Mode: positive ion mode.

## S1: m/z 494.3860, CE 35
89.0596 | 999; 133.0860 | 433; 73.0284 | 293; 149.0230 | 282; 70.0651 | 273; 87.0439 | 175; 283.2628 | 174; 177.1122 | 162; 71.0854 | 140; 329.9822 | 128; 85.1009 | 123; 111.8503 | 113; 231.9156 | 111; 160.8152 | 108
By mass alone: 89.0596 C4H9O2+, 87.0439 C4H7O2+, 85.1009 C6H13+, 73.0284 C3H5O2+, 71.0854 C5H11+, 70.0651 C4H8N+. Commonly read as 89.0596 (polyethylene glycol unit), 70.0651 (proline immonium), though other structures fit. tR 172 s.

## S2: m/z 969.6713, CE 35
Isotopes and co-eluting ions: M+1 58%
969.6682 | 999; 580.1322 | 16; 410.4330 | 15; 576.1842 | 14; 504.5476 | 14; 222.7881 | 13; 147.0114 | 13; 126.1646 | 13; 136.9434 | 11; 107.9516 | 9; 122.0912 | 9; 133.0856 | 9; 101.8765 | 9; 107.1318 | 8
The ion is C48H98NaO17+. Another ion of the same compound would help confirm this. tR 172 s.

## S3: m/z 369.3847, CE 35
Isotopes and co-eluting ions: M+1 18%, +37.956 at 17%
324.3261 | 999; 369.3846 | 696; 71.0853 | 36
[M+H]+ of C23H48N2O; probably Stearamidopropyl dimethylamine, CCCCCCCCCCCCCCCCCC(=O)NCCCN(C)C or a near isomer. Likely class: Fatty Acyls. tR 173 s.
Peak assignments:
  324.3261 C21H42NO+ (C2H7N lost)
  369.3846 precursor
Structure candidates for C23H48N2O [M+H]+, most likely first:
  Stearamidopropyl dimethylamine, CCCCCCCCCCCCCCCCCC(=O)NCCCN(C)C: 81%
  other: 19%

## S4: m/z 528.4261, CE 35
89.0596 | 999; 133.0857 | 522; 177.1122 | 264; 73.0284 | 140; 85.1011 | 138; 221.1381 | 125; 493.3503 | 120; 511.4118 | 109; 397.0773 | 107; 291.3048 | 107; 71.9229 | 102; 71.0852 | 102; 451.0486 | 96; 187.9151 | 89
Tentative composition C30H58NO6+. Another ion of the same compound would help confirm this. The spectrum may be mixed. tR 174 s.
Peak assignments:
  71.0852 C5H11+
  73.0284 C3H5O2+
  85.1011 C6H13+
  291.3048 C21H39+

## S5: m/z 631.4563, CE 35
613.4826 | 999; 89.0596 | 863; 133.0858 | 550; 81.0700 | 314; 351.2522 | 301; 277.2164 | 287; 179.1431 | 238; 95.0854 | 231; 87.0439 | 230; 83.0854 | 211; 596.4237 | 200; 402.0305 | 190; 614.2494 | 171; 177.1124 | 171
By mass alone: 95.0854 C7H11+, 89.0596 C4H9O2+, 87.0439 C4H7O2+, 83.0854 C6H11+, 81.0700 C6H9+. Commonly read as 89.0596 (polyethylene glycol unit), though other structures fit. tR 174 s.

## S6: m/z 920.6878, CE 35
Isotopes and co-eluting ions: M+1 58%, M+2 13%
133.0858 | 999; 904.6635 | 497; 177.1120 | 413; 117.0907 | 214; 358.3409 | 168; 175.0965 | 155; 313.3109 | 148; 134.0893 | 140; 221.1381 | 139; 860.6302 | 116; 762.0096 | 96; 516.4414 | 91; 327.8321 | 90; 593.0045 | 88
[M+NH4]+ of C46H94O16; a weak lead is CCCCCCCCCCCCCCCCOCCOCCOCCOCCOCCOCCOCCOCCOCCOCCOCCOCCOCCOCCOCCO or something close to it. tR 174 s.
Peak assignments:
  117.0907 C6H13O2+
  175.0965 C8H15O4+
  177.1120 C8H17O4+
  221.1381 C10H21O5+
  313.3109 C20H41O2+
  860.6302 C43H90NO15+ (C3H8O lost)
Structure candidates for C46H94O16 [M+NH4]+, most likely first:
  CCCCCCCCCCCCCCCCOCCOCCOCCOCCOCCOCCOCCOCCOCCOCCOCCOCCOCCOCCOCCO: 51%
  other: 49%

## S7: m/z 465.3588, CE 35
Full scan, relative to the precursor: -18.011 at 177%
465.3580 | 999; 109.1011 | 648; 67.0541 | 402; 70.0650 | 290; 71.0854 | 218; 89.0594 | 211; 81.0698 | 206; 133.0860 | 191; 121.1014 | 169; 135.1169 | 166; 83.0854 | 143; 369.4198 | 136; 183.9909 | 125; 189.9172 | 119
By mass alone: 135.1169 C10H15+, 121.1014 C9H13+, 109.1011 C8H13+, 89.0594 C4H9O2+, 83.0854 C6H11+, 81.0698 C6H9+, 71.0854 C5H11+, 70.0650 C4H8N+, 67.0541 C5H7+. Commonly read as 89.0594 (polyethylene glycol unit), 70.0650 (proline immonium), though other structures fit. tR 175 s.

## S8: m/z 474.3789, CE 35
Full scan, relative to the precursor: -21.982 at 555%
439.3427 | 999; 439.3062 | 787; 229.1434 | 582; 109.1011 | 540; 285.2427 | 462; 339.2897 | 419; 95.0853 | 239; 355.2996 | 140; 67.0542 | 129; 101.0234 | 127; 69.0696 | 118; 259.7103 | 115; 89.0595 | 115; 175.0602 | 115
Tentative composition C26H52NO6+. tR 175 s.
Peak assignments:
  67.0542 C5H7+
  69.0696 C5H9+
  95.0853 C7H11+
  101.0234 C4H5O3+
  109.1011 C8H13+
  175.0602 C7H11O5+
  229.1434 C12H21O4+
  285.2427 C17H33O3+ (C9H19NO3 lost)
  339.2897 C21H39O3+ (C5H13NO3 lost)
  355.2996 C25H39O+ (CH13NO5 lost)
  439.3427 C26H47O5+ (H2O + NH3 lost)

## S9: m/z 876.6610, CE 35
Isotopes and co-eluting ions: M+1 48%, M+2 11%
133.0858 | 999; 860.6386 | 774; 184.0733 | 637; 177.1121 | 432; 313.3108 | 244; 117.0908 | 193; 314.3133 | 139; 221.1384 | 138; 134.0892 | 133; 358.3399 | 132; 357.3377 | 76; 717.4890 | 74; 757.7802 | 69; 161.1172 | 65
By mass alone: 161.1172 C8H17O3+, 117.0908 C6H13O2+. tR 175 s.

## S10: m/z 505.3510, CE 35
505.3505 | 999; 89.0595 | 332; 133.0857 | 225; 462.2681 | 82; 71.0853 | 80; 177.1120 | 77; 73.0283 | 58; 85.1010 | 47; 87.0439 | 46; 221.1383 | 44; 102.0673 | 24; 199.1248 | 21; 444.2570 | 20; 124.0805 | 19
Tentative composition C28H50NaO6+. The spectrum may be mixed. tR 175 s.
Peak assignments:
  71.0853 C5H11+
  73.0283 C3H5O2+
  85.1010 C6H13+
  87.0439 C4H7O2+
  505.3505 precursor

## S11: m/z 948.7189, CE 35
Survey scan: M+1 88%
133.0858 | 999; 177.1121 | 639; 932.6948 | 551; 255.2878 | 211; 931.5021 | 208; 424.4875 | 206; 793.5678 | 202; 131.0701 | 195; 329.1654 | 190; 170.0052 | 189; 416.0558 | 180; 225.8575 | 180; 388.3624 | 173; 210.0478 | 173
By mass alone: 131.0701 C6H11O3+. tR 176 s.

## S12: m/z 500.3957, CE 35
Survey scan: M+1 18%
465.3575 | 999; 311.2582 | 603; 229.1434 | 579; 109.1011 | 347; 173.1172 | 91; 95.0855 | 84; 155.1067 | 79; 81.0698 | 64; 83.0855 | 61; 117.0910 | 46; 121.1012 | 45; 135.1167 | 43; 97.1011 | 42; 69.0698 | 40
Ion C28H54NO6+, likely [M+NH4]+ of C28H50O6; structure open. Likely class: Glycerolipids. tR 176 s.
Peak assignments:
  69.0698 C5H9+
  81.0698 C6H9+
  83.0855 C6H11+
  95.0855 C7H11+
  97.1011 C7H13+
  109.1011 C8H13+
  117.0910 C6H13O2+
  121.1012 C9H13+
  135.1167 C10H15+
  155.1067 C9H15O2+
  173.1172 C9H17O3+
  229.1434 C12H21O4+
  311.2582 C19H35O3+ (C9H19NO3 lost)
  465.3575 C28H49O5+ (H2O + NH3 lost)

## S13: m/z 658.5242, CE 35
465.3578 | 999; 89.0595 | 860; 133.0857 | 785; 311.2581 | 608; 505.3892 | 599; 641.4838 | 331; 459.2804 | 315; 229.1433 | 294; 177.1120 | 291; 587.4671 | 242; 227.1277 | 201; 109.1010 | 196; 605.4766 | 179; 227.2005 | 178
Tentative composition C37H72NO8+. The call may need more than this one scan. tR 176 s.
Peak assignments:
  109.1010 C8H13+
  227.1277 C12H19O4+
  227.2005 C14H27O2+
  229.1433 C12H21O4+
  311.2581 C19H35O3+
  587.4671 C37H63O5+ (H9NO3 lost)
  605.4766 C37H65O6+ (2 H2O + NH3 lost)
Structure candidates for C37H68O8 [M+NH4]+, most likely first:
  CCCCC(CC)C(=O)OCC(COC(=O)C(CC)CCCC)(COC(=O)C(CC)CCCC)COC(=O)C(CC)CCCC: 19%
  CCCC(CCC)C(=O)OCC(COC(=O)C(CCC)CCC)(COC(=O)C(CCC)CCC)COC(=O)C(CCC)CCC: 6%
  other: 75%

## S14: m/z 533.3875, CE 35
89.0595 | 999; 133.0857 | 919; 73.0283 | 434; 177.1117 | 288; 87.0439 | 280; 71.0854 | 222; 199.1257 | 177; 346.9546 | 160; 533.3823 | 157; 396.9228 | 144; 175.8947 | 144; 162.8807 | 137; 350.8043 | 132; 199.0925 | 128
By mass alone: 89.0595 C4H9O2+, 87.0439 C4H7O2+, 73.0283 C3H5O2+, 71.0854 C5H11+. Commonly read as 89.0595 (polyethylene glycol unit), though other structures fit. The spectrum may be mixed. tR 176 s.

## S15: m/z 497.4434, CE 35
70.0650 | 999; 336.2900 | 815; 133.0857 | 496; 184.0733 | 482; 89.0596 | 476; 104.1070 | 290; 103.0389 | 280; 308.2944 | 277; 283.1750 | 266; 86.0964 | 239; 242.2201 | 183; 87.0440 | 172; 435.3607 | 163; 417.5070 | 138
By mass alone: 104.1070 C5H14NO+, 103.0389 C4H7O3+, 89.0596 C4H9O2+, 87.0440 C4H7O2+, 86.0964 C5H12N+, 70.0650 C4H8N+. Commonly read as 104.1070 (choline), 89.0596 (polyethylene glycol unit), 70.0650 (proline immonium), though other structures fit. tR 177 s.

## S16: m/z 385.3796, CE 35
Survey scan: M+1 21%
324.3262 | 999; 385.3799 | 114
[M+H]+ of C23H48N2O2; a weak lead is N,N-dimethyl-3-(octadecanoylamino)propan-1-amine oxide, CCCCCCCCCCCCCCCCCC(=O)NCCC[N+](C)(C)[O-] or something close to it. A better scan would help confirm this. tR 177 s.
Peak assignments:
  324.3262 C21H42NO+ (C2H7NO lost)
  385.3799 precursor
Structure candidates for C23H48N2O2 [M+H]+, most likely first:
  N,N-dimethyl-3-(octadecanoylamino)propan-1-amine oxide, CCCCCCCCCCCCCCCCCC(=O)NCCC[N+](C)(C)[O-]: 54%
  CC(C)CCCCCCCCCCCCCCC(=O)NCCC[N+](C)(C)[O-]: 5%
  other: 41%

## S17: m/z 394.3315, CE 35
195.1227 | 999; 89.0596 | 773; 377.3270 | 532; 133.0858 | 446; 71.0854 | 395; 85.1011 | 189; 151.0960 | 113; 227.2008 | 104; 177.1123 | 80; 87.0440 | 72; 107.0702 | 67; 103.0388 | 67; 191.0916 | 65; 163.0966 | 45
By mass alone: 107.0702 C4H11O3+, 103.0388 C4H7O3+, 89.0596 C4H9O2+, 87.0440 C4H7O2+, 85.1011 C6H13+, 71.0854 C5H11+. Commonly read as 89.0596 (polyethylene glycol unit), though other structures fit. tR 177 s.

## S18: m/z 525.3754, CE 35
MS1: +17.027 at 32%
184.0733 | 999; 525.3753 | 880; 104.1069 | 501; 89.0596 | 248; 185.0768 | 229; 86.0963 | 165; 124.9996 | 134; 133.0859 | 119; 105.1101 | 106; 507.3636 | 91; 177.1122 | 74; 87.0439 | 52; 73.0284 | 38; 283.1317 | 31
The ion is C26H55NO7P+. What was isolated is the M+1 isotope of that ion. tR 178 s.

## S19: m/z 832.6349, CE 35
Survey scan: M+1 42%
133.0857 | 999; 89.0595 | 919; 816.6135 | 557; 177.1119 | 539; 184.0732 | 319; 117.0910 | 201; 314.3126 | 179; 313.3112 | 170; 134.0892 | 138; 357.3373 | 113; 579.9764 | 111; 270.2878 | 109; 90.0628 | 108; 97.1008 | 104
By mass alone: 117.0910 C6H13O2+, 97.1008 C7H13+, 89.0595 C4H9O2+. Commonly read as 89.0595 (polyethylene glycol unit), though other structures fit. tR 178 s.

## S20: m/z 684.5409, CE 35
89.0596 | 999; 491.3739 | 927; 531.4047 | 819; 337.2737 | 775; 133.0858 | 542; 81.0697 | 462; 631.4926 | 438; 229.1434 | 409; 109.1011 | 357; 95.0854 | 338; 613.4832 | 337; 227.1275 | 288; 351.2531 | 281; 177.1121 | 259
Tentative composition C39H74NO8+. The spectrum may be mixed. tR 179 s.
Peak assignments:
  81.0697 C6H9+
  95.0854 C7H11+
  109.1011 C8H13+
  227.1275 C12H19O4+
  229.1434 C12H21O4+
  337.2737 C21H37O3+
  351.2531 C21H35O4+
  613.4832 C39H65O5+ (H9NO3 lost)
  631.4926 C39H67O6+ (2 H2O + NH3 lost)

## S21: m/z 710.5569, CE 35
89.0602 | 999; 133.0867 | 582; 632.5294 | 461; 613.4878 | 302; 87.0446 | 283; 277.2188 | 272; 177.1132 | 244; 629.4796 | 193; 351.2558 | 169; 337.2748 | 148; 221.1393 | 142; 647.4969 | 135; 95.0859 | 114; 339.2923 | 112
Tentative composition C41H76NO8+. A better scan would help confirm this. The spectrum may be mixed. tR 179 s.
Peak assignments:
  87.0446 C4H7O2+
  95.0859 C7H11+
  337.2748 C21H37O3+
  339.2923 C24H37N+•
  351.2558 C24H33NO+•
  629.4796 C39H65O6+ (C2H11NO2 lost)

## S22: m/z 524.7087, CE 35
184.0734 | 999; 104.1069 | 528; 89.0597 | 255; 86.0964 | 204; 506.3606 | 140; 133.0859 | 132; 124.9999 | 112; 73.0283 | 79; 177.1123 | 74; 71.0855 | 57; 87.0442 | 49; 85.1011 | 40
By mass alone: 104.1069 C5H14NO+, 89.0597 C4H9O2+, 86.0964 C5H12N+, 73.0283 C3H5O2+, 71.0855 C5H11+. Commonly read as 104.1069 (choline), 89.0597 (polyethylene glycol unit), though other structures fit. The spectrum may be mixed. tR 180 s.

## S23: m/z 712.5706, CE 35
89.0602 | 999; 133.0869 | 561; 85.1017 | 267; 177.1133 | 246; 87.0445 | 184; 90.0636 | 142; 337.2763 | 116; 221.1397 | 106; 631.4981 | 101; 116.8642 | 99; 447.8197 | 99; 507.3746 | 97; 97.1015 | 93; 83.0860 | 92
By mass alone: 97.1015 C7H13+, 89.0602 C4H9O2+, 87.0445 C4H7O2+, 85.1017 C6H13+, 83.0860 C6H11+. Commonly read as 89.0602 (polyethylene glycol unit), though other structures fit. The spectrum may be mixed. tR 180 s.

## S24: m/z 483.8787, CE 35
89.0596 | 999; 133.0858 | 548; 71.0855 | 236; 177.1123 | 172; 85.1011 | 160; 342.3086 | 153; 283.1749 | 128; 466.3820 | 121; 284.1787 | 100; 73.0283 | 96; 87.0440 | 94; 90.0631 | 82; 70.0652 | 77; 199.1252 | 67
By mass alone: 89.0596 C4H9O2+, 87.0440 C4H7O2+, 85.1011 C6H13+, 73.0283 C3H5O2+, 71.0855 C5H11+, 70.0652 C4H8N+. Commonly read as 89.0596 (polyethylene glycol unit), though other structures fit. The spectrum may be mixed. tR 180 s.

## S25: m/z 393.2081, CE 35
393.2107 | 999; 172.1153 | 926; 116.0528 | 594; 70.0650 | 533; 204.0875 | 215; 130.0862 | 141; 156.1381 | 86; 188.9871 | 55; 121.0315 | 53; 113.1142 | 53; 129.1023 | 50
By mass alone: 156.1381 C9H18NO+, 130.0862 C6H12NO2+, 129.1023 C6H13N2O+, 70.0650 C4H8N+. Commonly read as 70.0650 (proline immonium), though other structures fit. tR 180 s.

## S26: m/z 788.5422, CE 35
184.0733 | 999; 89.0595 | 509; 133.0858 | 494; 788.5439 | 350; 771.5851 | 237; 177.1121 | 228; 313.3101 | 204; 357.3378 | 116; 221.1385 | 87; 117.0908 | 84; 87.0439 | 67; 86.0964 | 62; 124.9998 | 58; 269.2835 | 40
Probably PS 36:2, C42H78NO10P, as [M+H]+. A better scan would help confirm this. The spectrum may be mixed. tR 182 s.
Peak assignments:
  86.0964 C5H12N+
  87.0439 C4H7O2+
  117.0908 C6H13O2+
  124.9998 C2H6O4P+
  184.0733 C5H15NO4P+
  269.2835 C18H37O+
  313.3101 C20H41O2+
  357.3378 C25H43N+•
  788.5439 precursor

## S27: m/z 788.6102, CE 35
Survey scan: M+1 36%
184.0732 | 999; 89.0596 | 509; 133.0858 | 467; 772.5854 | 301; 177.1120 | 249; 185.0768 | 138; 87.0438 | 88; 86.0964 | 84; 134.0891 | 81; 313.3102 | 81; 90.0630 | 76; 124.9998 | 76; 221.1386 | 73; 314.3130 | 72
By mass alone: 89.0596 C4H9O2+, 87.0438 C4H7O2+, 86.0964 C5H12N+. Commonly read as 89.0596 (polyethylene glycol unit), though other structures fit. tR 182 s.

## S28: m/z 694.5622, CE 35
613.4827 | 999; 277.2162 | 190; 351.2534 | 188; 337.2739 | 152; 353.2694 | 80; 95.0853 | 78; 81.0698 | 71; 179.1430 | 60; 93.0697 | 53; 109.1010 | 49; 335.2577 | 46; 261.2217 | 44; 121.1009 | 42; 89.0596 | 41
Tentative composition C41H76NO7+. tR 182 s.
Peak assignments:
  81.0698 C6H9+
  93.0697 C7H9+
  95.0853 C7H11+
  109.1010 C8H13+
  121.1009 C9H13+
  179.1430 C12H19O+
  261.2217 C18H29O+
  277.2162 C18H29O2+
  335.2577 C21H35O3+
  337.2739 C21H37O3+
  351.2534 C21H35O4+
  353.2694 C21H37O4+
  613.4827 C39H65O5+ (C2H11NO2 lost)

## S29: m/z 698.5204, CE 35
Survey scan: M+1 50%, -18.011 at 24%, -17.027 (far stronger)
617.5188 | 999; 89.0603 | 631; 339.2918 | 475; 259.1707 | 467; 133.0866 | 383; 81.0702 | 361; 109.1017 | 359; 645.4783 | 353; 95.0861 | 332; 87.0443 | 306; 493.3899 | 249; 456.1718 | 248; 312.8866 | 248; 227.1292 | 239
Tentative composition C36H74NO11+. What was isolated is the M+2 isotope of that ion. tR 182 s.

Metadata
Organism or sample type: Homo sapiens
Instrument: Obitrap ID-X Tribrid
Method: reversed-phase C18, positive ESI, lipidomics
Decomposition stage: Fresh
Time: 2-10 days (fresh, pre-placement)
Clinical group: deceased body donor
Material: tibial bone
Data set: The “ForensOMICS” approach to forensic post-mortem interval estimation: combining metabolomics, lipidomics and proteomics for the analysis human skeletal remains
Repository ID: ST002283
